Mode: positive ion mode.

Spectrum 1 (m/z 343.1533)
strong (>30%): 105.033 [C7H5O+] 163.076 [C10H11O2+] 164.079
medium (5-30%): 135.051 149.046 [C5H9O5+] 150.067 164.006 165.081 233.045 [C12H9O5+] 239.146 [C17H19O+] 265.147 331.207
weak (<5%): 165.940 341.258
Interpretation: [M+H]+ of C20H22O5; best candidate, uncertain: Di(propylene glycol) dibenzoate, CC(COCC(C)OC(=O)c1ccccc1)OC(=O)c1ccccc1. Likely class: Benzene and substituted derivatives. (p = 0.59). Eluted at 0.8 min.
Structure candidates for C20H22O5 [M+H]+, most likely first: Di(propylene glycol) dibenzoate, CC(COCC(C)OC(=O)c1ccccc1)OC(=O)c1ccccc1: 0.59; 2-(2-benzoyloxypropoxy)propyl benzoate, CC(COC(=O)c1ccccc1)OCC(C)OC(=O)c1ccccc1: 0.11; 3-(3-benzoyloxypropoxy)propyl benzoate, O=C(OCCCOCCCOC(=O)c1ccccc1)c1ccccc1: 0.10; 2-(1-benzoyloxypropan-2-yloxy)propyl benzoate, CC(COC(=O)c1ccccc1)OC(C)COC(=O)c1ccccc1: 0.09; not listed: 0.11

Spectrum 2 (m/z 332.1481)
strong (>30%): 149.059 [C9H9O2+]
medium (5-30%): 95.078 105.032 [C7H5O+] 148.994 150.063 167.071 [C9H11O3+] 200.081 239.231 279.194 293.008 313.171 314.124 315.054 316.102
Interpretation: Ion C18H22NO5+, likely [M+NH4]+ of C18H18O5; structure open. This scan alone may not settle the call. (p = 0.71). Eluted at 0.9 min.
Structure candidates for C18H18O5 [M+NH4]+, most likely first: Diethylene glycol dibenzoate, O=C(OCCOCCOC(=O)c1ccccc1)c1ccccc1: 0.32; not listed: 0.68

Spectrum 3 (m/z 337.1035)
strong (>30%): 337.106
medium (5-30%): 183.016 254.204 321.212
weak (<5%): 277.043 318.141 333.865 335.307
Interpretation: Best ion formula, uncertain: C18H18NaO5+. This scan alone may not settle the call. Eluted at 1.0 min.

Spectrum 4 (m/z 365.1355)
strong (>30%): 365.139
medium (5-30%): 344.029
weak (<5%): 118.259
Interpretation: Best ion formula, uncertain: C20H22NaO5+. This scan alone may not settle the call. Eluted at 1.4 min.

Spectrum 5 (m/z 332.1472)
strong (>30%): 149.060 [C9H9O2+]
medium (5-30%): 105.024 106.033 150.063
Interpretation: Best ion formula, uncertain: C18H22NO5+. (p = 0.90). Eluted at 1.4 min.

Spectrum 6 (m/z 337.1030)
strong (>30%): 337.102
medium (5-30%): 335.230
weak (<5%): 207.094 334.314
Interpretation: Best ion formula, uncertain: C18H18NaO5+. This ion alone may not settle the call. Eluted at 1.6 min.

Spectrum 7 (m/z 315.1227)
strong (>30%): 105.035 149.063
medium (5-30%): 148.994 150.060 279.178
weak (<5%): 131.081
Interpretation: Ion formula C18H19O5+; adduct and structure open. This scan alone may not settle the call. Much of the strong signal is not assigned to this ion. Eluted at 1.9 min.

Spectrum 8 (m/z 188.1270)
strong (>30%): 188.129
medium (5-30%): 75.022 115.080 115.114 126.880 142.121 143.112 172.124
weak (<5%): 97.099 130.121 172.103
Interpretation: Ion formula C9H18NO3+; adduct and structure open. This scan alone may not settle the call. Eluted at 2.0 min.

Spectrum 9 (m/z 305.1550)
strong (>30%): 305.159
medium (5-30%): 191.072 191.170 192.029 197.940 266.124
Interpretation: Best ion formula, uncertain: C12H26NaO7+. This ion alone may not settle the call. Eluted at 2.0 min.

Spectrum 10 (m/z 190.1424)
strong (>30%): 190.142 [C9H20NO3+ (precursor)]
medium (5-30%): 130.128 172.134 [C9H18NO2+ (loss of H2O)] 173.137
weak (<5%): 89.039 [C7H5+] 93.073 95.069 95.087 [C7H11+ (loss of C2H9NO3)] 110.102 112.090 112.110 138.081 183.101
Interpretation: Ion C9H20NO3+, likely [M+H]+ of C9H19NO3; structure open. Likely class: Carboxylic acids and derivatives. This scan alone may not settle the call. (p = 0.92). Eluted at 2.0 min.

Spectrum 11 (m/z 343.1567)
strong (>30%): 163.074 [C10H11O2+] 164.083
medium (5-30%): 105.036 163.149 [C12H19+] 163.892 164.039 172.943 222.120 261.121
Interpretation: Likely Di(propylene glycol) dibenzoate, CC(COCC(C)OC(=O)c1ccccc1)OC(=O)c1ccccc1 (C20H22O5, [M+H]+). This scan alone may not settle the call. (p = 0.71). Eluted at 2.0 min.
Structure candidates for C20H22O5 [M+H]+, most likely first: Di(propylene glycol) dibenzoate, CC(COCC(C)OC(=O)c1ccccc1)OC(=O)c1ccccc1: 0.71; 3-(3-benzoyloxypropoxy)propyl benzoate, O=C(OCCCOCCCOC(=O)c1ccccc1)c1ccccc1: 0.06; 2-(2-benzoyloxypropoxy)propyl benzoate, CC(COC(=O)c1ccccc1)OCC(C)OC(=O)c1ccccc1: 0.04; not listed: 0.19

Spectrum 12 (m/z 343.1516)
strong (>30%): 163.076 [C10H11O2+]
medium (5-30%): 105.036 162.028 163.021 164.077 181.040 235.048 237.998
Interpretation: [M+H]+ of C20H22O5; best candidate, uncertain: Di(propylene glycol) dibenzoate, CC(COCC(C)OC(=O)c1ccccc1)OC(=O)c1ccccc1. This scan alone may not settle the call. (p = 0.59). Eluted at 2.1 min.
Structure candidates for C20H22O5 [M+H]+, most likely first: Di(propylene glycol) dibenzoate, CC(COCC(C)OC(=O)c1ccccc1)OC(=O)c1ccccc1: 0.59; 2-(2-benzoyloxypropoxy)propyl benzoate, CC(COC(=O)c1ccccc1)OCC(C)OC(=O)c1ccccc1: 0.07; 3-(3-benzoyloxypropoxy)propyl benzoate, O=C(OCCCOCCCOC(=O)c1ccccc1)c1ccccc1: 0.05; not listed: 0.29

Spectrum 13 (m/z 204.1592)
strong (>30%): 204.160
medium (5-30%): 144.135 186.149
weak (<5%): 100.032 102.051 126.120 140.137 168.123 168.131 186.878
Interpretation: Ion formula C10H22NO3+; adduct and structure open. This scan alone may not settle the call. Eluted at 2.1 min.

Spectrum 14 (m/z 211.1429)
strong (>30%): 193.133 [C11H17N2O+ (loss of H2O)] 211.143 [C11H19N2O2+ (precursor)]
medium (5-30%): 105.039 149.061 165.139 [C10H17N2+ (loss of CH2O2)]
weak (<5%): 95.051 166.131 167.057 171.104 177.140 193.034 193.090 194.145
Interpretation: Ion C11H19N2O2+, likely [M+H]+ of C11H18N2O2; structure open. This scan alone may not settle the call. (p = 0.91). Eluted at 2.2 min.
Structure candidates for C11H18N2O2 [M+H]+, most likely first: 8-(1H-imidazol-5-yl)octanoic acid, O=C(O)CCCCCCCc1cnc[nH]1: 0.48; not listed: 0.52

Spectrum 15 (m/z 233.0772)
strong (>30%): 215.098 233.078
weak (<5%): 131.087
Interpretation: Best ion formula, uncertain: C11H14NaO4+. This ion alone may not settle the call. Eluted at 2.2 min.

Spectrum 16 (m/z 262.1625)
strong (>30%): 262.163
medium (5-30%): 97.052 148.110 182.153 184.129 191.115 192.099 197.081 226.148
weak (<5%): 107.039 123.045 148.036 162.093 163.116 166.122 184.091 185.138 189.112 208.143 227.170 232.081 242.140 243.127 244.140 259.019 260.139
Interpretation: Best ion formula, uncertain: C12H24NO5+. This scan alone may not settle the call. Eluted at 2.2 min.

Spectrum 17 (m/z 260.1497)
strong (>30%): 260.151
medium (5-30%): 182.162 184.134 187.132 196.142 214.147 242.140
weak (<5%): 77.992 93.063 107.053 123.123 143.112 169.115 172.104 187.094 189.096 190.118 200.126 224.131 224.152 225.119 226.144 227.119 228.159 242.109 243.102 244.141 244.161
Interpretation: Best ion formula, uncertain: C12H22NO5+. This scan alone may not settle the call. Eluted at 2.2 min.

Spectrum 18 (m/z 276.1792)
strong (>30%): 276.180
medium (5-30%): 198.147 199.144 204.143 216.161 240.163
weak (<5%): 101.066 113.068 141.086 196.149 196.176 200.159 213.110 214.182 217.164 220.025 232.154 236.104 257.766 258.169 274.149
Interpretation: Ion formula C13H26NO5+; adduct and structure open. This scan alone may not settle the call. Eluted at 2.3 min.

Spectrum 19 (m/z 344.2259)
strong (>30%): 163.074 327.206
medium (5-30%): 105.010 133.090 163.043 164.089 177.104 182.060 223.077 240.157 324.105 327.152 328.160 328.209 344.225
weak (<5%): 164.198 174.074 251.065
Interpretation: Ion formula C14H34NO8+; adduct and structure open. This scan alone may not settle the call. Much of the strong signal is not assigned to this ion. Eluted at 2.3 min.

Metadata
Species: Homo sapiens
Instrument: maXis
Sample: extract: 80% methanol; clinical group: deceased; treatment: decomposition of donor body outdoors; material: skin swab; method: reverse phase C18, positive ESI, maXis II
Study: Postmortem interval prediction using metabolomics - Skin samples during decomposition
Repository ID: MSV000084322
